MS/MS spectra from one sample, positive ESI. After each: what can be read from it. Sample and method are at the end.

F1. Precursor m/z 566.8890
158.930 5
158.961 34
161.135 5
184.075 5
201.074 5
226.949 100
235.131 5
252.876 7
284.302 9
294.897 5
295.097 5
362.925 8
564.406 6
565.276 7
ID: Likely inorganic or metal-containing ion. A better scan would help confirm this. Retention time: 9.0 min.

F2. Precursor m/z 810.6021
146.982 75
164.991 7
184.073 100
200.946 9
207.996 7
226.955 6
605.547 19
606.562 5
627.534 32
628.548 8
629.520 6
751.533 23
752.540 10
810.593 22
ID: Precursor loses C3H9N to 751.533. C46H85NO8P+; most likely C46H84NO8P as [M+H]+. No structure assigned. A better scan would help confirm this. Retention time: 9.0 min.

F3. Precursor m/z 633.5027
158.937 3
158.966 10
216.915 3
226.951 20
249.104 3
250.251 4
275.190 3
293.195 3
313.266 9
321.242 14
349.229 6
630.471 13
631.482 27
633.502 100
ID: Best ion formula, uncertain: C37H70NaO6+. A better scan would help confirm this. Retention time: 9.1 min.

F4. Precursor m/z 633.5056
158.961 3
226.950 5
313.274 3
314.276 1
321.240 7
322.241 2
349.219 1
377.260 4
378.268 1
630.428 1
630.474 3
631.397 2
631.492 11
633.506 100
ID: Best ion formula, uncertain: C39H69O6+. A better scan would help confirm this. Retention time: 9.2 min.

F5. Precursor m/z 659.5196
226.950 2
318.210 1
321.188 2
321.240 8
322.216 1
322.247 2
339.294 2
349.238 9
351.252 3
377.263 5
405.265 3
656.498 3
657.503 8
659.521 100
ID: Best ion formula, uncertain: C39H72NaO6+. Retention time: 9.2 min.

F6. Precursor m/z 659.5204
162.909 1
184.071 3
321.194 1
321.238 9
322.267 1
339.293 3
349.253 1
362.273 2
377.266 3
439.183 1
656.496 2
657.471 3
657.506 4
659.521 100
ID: Best ion formula, uncertain: C39H72NaO6+. Retention time: 9.2 min.
Structure candidates for C39H72O6 [M+Na]+, most likely first: 10% CCCCCCC(O)CC=CCCCCCCCC(=O)OCCCOC(=O)CCCCCCCC=CCC(O)CCCCCC; 8% CCCCCCCCC1OC1CCCCCCCC(=O)OCC(C)OC(=O)CCCCCCCC1OC1CCCCCCCC; 82% other

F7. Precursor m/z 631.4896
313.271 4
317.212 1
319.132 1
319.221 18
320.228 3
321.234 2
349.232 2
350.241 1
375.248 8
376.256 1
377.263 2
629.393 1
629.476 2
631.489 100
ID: Best ion formula, uncertain: C37H68NaO6+. Retention time: 9.2 min.

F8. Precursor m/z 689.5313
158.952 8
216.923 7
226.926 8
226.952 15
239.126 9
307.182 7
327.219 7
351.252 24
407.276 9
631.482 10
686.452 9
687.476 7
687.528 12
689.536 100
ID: Ion formula C40H74NaO7+; adduct and structure open. A better scan would help confirm this. Retention time: 9.3 min.

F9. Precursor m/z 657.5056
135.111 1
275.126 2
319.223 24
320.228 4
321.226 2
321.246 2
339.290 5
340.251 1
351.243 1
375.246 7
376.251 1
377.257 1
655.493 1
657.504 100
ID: Best ion formula, uncertain: C39H70NaO6+. Retention time: 9.3 min.

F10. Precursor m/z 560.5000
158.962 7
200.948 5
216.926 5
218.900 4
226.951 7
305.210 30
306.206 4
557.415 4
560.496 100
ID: A weak lead: Cer 36:4;O2, C36H65NO3, [M+H]+. A better scan would help confirm this. Retention time: 9.4 min.

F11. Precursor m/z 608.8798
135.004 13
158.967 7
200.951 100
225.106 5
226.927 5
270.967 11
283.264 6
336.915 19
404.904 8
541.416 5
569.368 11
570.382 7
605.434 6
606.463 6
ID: Likely inorganic or metal-containing ion. A better scan would help confirm this. Retention time: 9.4 min.

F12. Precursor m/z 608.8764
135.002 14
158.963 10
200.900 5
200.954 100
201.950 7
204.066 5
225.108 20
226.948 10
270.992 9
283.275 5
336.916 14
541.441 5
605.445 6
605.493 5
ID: Likely inorganic or metal-containing ion. A better scan would help confirm this. Retention time: 9.5 min.

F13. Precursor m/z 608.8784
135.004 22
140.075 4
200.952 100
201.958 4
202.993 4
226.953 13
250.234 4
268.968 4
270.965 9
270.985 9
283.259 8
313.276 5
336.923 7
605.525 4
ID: Likely inorganic or metal-containing ion. Retention time: 9.6 min.

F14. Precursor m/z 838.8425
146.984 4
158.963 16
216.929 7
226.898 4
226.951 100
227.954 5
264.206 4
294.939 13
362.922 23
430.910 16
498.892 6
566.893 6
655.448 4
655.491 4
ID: Probably not a sample metabolite as such: salt cluster ion, C12H8O20F6Na11+. Retention time: 9.7 min.

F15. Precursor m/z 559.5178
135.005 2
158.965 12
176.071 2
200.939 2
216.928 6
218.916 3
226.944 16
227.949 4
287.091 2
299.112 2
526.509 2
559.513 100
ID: Likely inorganic or metal-containing ion. Retention time: 9.8 min.

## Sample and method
Source given for the study: animalia
MS platform: maXis
Preparation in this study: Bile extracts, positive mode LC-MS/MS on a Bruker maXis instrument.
Material: bile
Method: positive mode LC-MS/MS, maXis
Project: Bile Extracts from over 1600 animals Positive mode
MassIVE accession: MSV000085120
